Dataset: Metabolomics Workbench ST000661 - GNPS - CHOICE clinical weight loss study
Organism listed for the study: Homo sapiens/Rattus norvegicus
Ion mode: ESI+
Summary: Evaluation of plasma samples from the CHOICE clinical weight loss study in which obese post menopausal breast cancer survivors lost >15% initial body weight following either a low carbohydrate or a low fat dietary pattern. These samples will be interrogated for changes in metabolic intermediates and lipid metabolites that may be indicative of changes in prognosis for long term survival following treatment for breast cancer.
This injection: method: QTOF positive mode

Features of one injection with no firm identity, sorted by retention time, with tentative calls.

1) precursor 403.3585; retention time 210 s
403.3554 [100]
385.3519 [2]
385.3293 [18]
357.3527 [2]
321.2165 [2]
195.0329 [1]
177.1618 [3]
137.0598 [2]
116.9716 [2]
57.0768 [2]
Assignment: Best ion formula, uncertain: C27H47O2+. Possibly formed in the source.

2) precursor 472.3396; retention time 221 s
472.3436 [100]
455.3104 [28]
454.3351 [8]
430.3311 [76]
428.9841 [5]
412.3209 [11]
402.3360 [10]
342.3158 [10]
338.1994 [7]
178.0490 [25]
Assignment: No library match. No formula scored well. Losses from the precursor: C2H2O to 430.3311, C2H4O2 to 412.3209.

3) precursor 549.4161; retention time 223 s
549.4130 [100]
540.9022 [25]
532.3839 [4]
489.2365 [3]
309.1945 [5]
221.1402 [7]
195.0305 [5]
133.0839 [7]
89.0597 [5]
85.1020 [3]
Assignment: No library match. No formula scored well. Low-mass fragments fit 89.0597 C4H9O2+, 85.1020 C6H13+. Possible markers: 89.0597 (polyethylene glycol unit).

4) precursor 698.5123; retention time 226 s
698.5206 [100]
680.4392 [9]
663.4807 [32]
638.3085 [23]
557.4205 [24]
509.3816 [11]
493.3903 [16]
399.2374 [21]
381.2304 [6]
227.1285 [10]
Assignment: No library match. No formula scored well.

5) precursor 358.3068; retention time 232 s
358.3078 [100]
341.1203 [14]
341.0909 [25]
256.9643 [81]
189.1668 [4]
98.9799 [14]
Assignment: Best ion formula, uncertain: C22H41NNaO+. This ion alone may not settle the call. Much of the strong signal is not assigned to this ion.

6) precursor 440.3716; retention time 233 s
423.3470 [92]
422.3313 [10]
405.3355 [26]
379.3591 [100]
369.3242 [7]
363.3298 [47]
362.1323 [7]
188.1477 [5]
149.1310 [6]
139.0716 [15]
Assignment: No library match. No formula scored well. Losses from the precursor: NH3 to 423.3470, H2O + NH3 to 405.3355.

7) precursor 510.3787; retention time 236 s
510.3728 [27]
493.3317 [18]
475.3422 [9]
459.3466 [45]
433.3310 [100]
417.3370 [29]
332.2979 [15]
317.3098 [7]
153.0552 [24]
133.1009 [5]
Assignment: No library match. Tentative formulas, best first: C29H52NO6+ (score 0.86, explains 82%). Assuming C29H52NO6+: fragments: 475.3422 C29H47O5+, 433.3310 C27H45O4+, 417.3370 C27H45O3+, 153.0552 C8H9O3+, 133.1009 C10H13+.

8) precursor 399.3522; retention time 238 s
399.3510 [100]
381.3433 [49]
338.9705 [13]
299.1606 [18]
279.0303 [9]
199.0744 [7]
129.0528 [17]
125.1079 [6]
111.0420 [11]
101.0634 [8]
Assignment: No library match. No formula scored well. Losses from the precursor: H2O to 381.3433. Low-mass fragments fit 125.1079 C7H13N2+.

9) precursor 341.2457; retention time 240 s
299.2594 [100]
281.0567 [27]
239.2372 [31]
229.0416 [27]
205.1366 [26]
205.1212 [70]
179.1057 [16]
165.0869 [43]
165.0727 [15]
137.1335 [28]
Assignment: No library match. No formula scored well. Low-mass fragments fit 137.1335 C10H17+.

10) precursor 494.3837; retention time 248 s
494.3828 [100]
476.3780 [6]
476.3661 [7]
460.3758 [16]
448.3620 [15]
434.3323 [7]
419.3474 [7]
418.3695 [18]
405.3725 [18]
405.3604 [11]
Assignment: Best ion formula, uncertain: C29H52NO5+.

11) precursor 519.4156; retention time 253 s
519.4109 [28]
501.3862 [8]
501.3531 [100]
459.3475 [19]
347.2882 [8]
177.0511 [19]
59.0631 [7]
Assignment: Best ion formula, uncertain: C31H55N2O4+. This ion alone may not settle the call.

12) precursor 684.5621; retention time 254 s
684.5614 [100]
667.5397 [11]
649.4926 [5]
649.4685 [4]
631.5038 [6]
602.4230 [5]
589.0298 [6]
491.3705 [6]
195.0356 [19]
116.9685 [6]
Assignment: Best ion formula, uncertain: C36H78NO10+. The call may need more than this one scan.

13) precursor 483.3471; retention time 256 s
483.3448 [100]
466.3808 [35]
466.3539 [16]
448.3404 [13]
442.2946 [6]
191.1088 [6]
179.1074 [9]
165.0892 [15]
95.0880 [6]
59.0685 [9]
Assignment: Best ion formula, uncertain: C29H48NaO4+. This ion alone may not settle the call.

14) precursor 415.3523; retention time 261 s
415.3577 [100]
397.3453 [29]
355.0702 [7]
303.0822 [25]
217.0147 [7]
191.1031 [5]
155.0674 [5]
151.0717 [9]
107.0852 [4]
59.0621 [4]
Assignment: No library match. No formula scored well. Low-mass fragments fit 107.0852 C8H11+.

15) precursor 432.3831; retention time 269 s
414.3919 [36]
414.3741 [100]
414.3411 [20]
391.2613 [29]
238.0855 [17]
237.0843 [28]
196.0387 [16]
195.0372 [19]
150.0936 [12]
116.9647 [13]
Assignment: Best ion formula, uncertain: C28H50NO2+.

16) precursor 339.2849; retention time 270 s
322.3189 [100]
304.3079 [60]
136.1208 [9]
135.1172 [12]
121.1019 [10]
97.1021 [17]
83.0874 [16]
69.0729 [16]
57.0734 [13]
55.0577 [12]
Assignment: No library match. No formula scored well. Low-mass fragments fit 135.1172 C10H15+, 121.1019 C9H13+, 97.1021 C7H13+.

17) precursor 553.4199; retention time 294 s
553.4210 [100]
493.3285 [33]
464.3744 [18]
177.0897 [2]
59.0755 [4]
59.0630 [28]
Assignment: Ion formula C31H57N2O6+; adduct and structure open. This ion alone may not settle the call.

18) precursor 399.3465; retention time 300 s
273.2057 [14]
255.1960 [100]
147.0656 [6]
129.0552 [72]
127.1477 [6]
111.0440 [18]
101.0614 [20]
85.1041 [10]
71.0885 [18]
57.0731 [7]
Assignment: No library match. Tentative formulas, best first: C24H47O4+ (score 0.86, explains 52%). The first would be C24H46O4 as [M+H]+. Assuming C24H47O4+: fragments: 273.2057 C15H29O4+, 255.1960 C15H27O3+, 147.0656 C6H11O4+, 129.0552 C6H9O3+, 127.1477 C9H19+, 111.0440 C6H7O2+.

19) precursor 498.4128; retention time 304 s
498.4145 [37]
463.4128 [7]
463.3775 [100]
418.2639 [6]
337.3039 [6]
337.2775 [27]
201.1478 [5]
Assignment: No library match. Tentative formulas, best first: C29H56NO5+ (score 0.16, explains 44%). Losses from the precursor: H2O + NH3 to 463.3775.

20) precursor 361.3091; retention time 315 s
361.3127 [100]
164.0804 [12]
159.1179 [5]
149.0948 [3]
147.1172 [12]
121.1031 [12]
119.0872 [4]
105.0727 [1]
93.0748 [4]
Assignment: Best ion formula, uncertain: C24H41O2+. This scan alone may not settle the call.

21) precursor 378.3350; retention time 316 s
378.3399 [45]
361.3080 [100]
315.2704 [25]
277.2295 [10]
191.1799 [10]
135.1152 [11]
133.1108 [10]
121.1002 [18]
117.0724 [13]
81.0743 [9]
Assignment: Best ion formula, uncertain: C24H44NO2+. This scan alone may not settle the call.

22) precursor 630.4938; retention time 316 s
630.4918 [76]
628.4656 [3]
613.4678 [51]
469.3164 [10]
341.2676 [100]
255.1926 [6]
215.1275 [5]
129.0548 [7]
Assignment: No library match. No formula scored well. Losses from the precursor: NH3 to 613.4678. Low-mass fragments fit 129.0548 C6H9O3+.

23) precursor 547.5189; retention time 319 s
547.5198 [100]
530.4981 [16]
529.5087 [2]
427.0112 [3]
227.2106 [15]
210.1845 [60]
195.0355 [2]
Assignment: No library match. Tentative formulas, best first: C35H67N2O2+ (score 0.86, explains 44%).

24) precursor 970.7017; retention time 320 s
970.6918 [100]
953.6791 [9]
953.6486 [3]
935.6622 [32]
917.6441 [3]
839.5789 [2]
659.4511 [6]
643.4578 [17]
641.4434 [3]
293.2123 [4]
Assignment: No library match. No formula scored well. Losses from the precursor: NH3 to 953.6791, H2O + NH3 to 935.6622.

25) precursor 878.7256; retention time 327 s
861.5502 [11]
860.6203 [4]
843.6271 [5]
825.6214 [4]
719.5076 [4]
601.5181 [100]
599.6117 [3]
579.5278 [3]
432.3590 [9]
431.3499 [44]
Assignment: Best ion formula, uncertain: C56H96NO6+. This ion alone may not settle the call.
Fragment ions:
- 601.5181 C39H69O4+

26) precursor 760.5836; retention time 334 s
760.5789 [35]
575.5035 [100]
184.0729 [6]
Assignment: Best ion formula, uncertain: C42H83NO8P+.
Fragment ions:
- 760.5789 C42H83NO8P+ (precursor)
- 575.5035 C37H67O4+
- 184.0729 C5H15NO4P+

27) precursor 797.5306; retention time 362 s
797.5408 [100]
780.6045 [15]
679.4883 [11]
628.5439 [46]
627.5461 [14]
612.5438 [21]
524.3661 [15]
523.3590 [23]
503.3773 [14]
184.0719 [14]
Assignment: Best ion formula, uncertain: C42H79NaO10P+.

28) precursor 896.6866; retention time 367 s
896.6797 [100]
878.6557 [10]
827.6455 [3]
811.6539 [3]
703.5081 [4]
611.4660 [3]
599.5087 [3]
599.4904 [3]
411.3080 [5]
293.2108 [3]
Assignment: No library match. No formula scored well.

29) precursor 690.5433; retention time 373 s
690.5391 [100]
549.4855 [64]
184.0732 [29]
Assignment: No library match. Tentative formulas, best first: C38H77NO7P+ (score 0.86, explains 83%). The first would be C38H76NO7P as [M+H]+. Assuming C38H77NO7P+: assigned ions: 549.4855 C35H65O4+, 184.0732 C5H15NO4P+.

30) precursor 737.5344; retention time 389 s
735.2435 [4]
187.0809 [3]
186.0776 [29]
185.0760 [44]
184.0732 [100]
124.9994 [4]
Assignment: A weak lead: PC O-34:6, C42H74NO7P, [M+H]+. What was isolated is the M+1 isotope of that ion.

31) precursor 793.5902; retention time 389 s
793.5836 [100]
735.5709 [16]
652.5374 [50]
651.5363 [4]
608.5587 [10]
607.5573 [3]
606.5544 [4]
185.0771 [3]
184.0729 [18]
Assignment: Likely the lipid PC O-38:6 (C46H82NO7P, [M+H]+). What was isolated is the M+1 isotope of that ion.

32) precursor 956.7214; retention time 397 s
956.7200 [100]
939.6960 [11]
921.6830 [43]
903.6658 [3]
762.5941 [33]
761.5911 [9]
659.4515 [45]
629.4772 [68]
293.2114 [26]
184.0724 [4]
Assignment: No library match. No formula scored well. Losses from the precursor: NH3 to 939.6960, H2O + NH3 to 921.6830.

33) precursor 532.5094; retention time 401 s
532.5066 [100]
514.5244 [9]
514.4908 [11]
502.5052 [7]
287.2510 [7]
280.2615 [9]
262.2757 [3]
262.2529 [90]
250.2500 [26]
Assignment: Best ion formula, uncertain: C35H66NO2+. This scan alone may not settle the call.
Fragment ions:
- 532.5066 C35H66NO2+ (precursor)
- 262.2529 C18H32N+

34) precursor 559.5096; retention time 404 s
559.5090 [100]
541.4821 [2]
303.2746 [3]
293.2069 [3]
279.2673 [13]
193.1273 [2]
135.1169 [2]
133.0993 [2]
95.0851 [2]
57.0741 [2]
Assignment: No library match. Tentative formulas, best first: C37H67O3+ (score 0.39, explains 39%). Low-mass fragments fit 135.1169 C10H15+, 95.0851 C7H11+.
